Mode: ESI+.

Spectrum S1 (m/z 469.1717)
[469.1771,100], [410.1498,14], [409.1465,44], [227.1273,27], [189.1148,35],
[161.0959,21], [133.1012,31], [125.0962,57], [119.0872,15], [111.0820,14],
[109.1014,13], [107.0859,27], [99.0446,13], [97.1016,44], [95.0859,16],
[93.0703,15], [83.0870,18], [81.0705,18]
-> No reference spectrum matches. Formula: undetermined. Fragments with one fitting formula: 133.1012 C10H13+, 109.1014 C8H13+, 107.0859 C8H11+, 99.0446 C5H7O2+, 97.1016 C7H13+, 95.0859 C7H11+, 93.0703 C7H9+, 81.0705 C6H9+. Retention 4.2 min.

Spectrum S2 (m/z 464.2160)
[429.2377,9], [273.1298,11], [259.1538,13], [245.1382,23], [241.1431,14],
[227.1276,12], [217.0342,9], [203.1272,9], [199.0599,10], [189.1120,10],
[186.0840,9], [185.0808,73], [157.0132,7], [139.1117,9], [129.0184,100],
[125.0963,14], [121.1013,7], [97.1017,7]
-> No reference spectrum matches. Formula: undetermined. Fragments with one fitting formula: 139.1117 C9H15O+, 129.0184 C5H5O4+, 97.1017 C7H13+. Retention 4.2 min.

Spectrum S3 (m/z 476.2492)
[227.1312,36] <C15H17NO+•>, [135.0805,28], [133.1013,36] <C10H13+>, [129.0183,37] <C5H5O4+>, [125.0961,61],
[123.0805,34], [121.1014,33], [119.0858,29] <C9H11+>, [109.1015,41] <C8H13+>, [109.0651,35] <C7H9O+>,
[107.0858,53] <C8H11+>, [101.0600,38] <C5H9O2+>, [99.0444,100] <C5H7O2+>, [95.0859,36] <C7H11+>, [95.0495,33] <C6H7O+>,
[93.0703,37] <C7H9+>, [83.0497,27] <C5H7O+>, [81.0704,29] <C6H9+>
-> Tentative composition C22H38NO10+. Confidence 0.60. Retention 4.5 min.

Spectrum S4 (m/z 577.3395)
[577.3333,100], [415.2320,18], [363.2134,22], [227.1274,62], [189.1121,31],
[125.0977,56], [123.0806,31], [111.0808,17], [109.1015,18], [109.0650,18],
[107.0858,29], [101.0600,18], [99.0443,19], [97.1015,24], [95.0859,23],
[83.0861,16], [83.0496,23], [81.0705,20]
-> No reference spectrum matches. Formula: undetermined. Fragments with one fitting formula: 111.0808 C7H11O+, 109.1015 C8H13+, 109.0650 C7H9O+, 107.0858 C8H11+, 101.0600 C5H9O2+, 99.0443 C5H7O2+, 97.1015 C7H13+, 95.0859 C7H11+, 83.0861 C6H11+, 83.0496 C5H7O+, 81.0705 C6H9+. Retention 4.5 min.

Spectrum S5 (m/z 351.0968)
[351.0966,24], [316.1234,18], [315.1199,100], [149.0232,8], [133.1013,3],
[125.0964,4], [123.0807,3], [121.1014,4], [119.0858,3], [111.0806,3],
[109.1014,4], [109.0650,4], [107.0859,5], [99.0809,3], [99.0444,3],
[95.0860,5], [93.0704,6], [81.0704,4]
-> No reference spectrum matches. Formula: undetermined. Mass differences fit HCl to 315.1199. Fragments with one fitting formula: 93.0704 C7H9+. Retention 4.7 min.

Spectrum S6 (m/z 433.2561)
[433.2567,100] <C25H37O6+ precursor>, [227.1309,7], [149.0233,8] <C8H5O3+>, [133.1011,6] <C10H13+>, [129.0184,10] <C5H5O4+>,
[127.1118,21] <C8H15O+>, [125.0962,14], [123.0808,6], [119.0858,9] <C9H11+>, [111.0807,7] <C7H11O+>,
[109.1015,14] <C8H13+>, [109.0651,7] <C7H9O+>, [107.0858,11] <C8H11+>, [99.0454,7], [95.0861,10] <C7H11+>,
[95.0496,7] <C6H7O+>, [93.0713,10], [81.0705,9] <C6H9+>
-> Tentative composition C25H37O6+. A better scan would help confirm this. Confidence 0.71. Retention 4.7 min.

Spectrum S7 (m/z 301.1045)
[301.1044,100] <C15H18NaO5+ precursor>, [267.1949,1], [245.0420,7] <C11H10NaO5+ (loss of C4H8)>, [241.2355,4], [240.2320,16],
[149.0124,2], [131.0033,2], [129.0549,2] <C6H9O3+>, [111.0811,1] <C7H11O+>, [111.0445,3] <C6H7O2+>,
[109.1014,2] <C8H13+>, [107.0859,2] <C8H11+>, [101.0601,2] <C5H9O2+>, [95.0859,3] <C7H11+>, [93.0704,2] <C7H9+>,
[83.0869,1], [83.0497,1] <C5H7O+>, [81.0706,3] <C6H9+>
-> Likely formula C15H18O5 ([M+Na]+, ion C15H18NaO5+). Confidence 0.78. Retention 4.7 min.

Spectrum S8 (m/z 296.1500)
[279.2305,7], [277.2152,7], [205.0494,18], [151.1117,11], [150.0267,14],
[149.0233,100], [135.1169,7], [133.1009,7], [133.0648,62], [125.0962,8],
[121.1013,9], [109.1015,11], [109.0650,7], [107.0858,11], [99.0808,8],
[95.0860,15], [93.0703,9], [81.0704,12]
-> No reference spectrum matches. Tentative formulas, best first: C15H22NO5+ (score 0.29, explains 82%). Fragments with one fitting formula: 151.1117 C10H15O+, 135.1169 C10H15+, 133.1009 C10H13+, 109.1015 C8H13+, 109.0650 C7H9O+, 107.0858 C8H11+, 99.0808 C6H11O+, 95.0860 C7H11+, 93.0703 C7H9+, 81.0704 C6H9+. Retention 4.8 min.

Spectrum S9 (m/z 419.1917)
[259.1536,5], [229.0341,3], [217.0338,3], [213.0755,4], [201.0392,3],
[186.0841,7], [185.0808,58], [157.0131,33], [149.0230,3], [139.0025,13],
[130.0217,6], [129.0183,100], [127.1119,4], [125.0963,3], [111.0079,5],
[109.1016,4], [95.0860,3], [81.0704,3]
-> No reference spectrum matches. Tentative formulas, best first: C19H31O10+ (score 0.77, explains 91%). Top candidate: [M+H]+ of C19H30O10. Assuming C19H31O10+: peaks explained: 259.1536 C13H23O5+, 185.0808 C9H13O4+, 157.0131 C6H5O5+, 129.0183 C5H5O4+, 127.1119 C8H15O+, 111.0079 C5H3O3+. Retention 4.9 min.

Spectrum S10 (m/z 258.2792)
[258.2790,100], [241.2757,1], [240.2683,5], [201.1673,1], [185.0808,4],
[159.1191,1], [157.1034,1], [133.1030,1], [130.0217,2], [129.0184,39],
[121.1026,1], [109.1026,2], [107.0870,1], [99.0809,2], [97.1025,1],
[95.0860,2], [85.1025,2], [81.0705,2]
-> Tentative composition C16H36NO+. Retention 5.2 min.

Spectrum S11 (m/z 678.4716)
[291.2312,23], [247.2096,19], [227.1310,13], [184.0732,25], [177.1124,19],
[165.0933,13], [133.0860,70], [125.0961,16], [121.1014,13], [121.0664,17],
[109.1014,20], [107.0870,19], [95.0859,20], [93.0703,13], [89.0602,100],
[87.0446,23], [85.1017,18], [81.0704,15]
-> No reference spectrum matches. Formula: undetermined. Fragments with one fitting formula: 133.0860 C6H13O3+, 109.1014 C8H13+, 95.0859 C7H11+, 93.0703 C7H9+, 89.0602 C4H9O2+, 87.0446 C4H7O2+, 85.1017 C6H13+, 81.0704 C6H9+. Retention 5.4 min.

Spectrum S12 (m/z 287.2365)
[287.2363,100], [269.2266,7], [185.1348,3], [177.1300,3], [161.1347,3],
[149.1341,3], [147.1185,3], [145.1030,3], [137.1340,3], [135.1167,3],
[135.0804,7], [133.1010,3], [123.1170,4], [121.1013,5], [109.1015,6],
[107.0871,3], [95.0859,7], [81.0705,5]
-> Composition C20H31O+; not identified further. Retention 5.8 min.

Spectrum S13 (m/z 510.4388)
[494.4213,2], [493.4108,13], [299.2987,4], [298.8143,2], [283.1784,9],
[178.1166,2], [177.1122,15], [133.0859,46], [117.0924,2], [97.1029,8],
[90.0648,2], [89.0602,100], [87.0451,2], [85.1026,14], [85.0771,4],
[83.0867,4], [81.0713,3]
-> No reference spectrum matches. Formula: undetermined. Fragments with one fitting formula: 133.0859 C6H13O3+, 89.0602 C4H9O2+. Retention 6.3 min.

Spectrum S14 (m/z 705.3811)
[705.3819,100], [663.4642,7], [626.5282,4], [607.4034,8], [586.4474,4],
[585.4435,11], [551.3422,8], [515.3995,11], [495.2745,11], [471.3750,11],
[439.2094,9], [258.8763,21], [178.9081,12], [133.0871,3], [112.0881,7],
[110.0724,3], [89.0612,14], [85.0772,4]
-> Tentative composition C36H58NaO12+. Retention 6.3 min.

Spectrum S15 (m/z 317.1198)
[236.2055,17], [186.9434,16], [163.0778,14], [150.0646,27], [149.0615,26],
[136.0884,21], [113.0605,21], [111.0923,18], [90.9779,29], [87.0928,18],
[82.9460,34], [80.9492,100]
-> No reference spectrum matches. Formula: undetermined. Fragments with one fitting formula: 113.0605 C6H9O2+, 111.0923 C6H11N2+. Retention 7.2 min.

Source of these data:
Source given for the study: Bike
Mass spectrometer: Q Exactive
Preparation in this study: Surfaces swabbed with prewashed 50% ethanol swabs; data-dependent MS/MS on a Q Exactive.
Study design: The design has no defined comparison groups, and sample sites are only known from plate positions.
This injection: material: swab of bike, helmet or lock surface; extract: 50% ethanol swab; setting: bike and helmet surfaces
Study: Wide MS Course Human Habitat Group 1
